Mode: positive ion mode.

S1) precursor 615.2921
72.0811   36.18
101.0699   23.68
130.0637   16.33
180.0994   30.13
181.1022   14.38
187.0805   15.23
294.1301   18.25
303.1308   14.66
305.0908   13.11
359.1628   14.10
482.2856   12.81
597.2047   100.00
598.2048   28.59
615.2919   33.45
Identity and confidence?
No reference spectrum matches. No confident formula. Small ions: 101.0699 C4H9N2O+, 72.0811 C4H10N+.

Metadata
Source: Homo sapiens
MS platform: 6545 Q-TOF LC/MS
Dataset: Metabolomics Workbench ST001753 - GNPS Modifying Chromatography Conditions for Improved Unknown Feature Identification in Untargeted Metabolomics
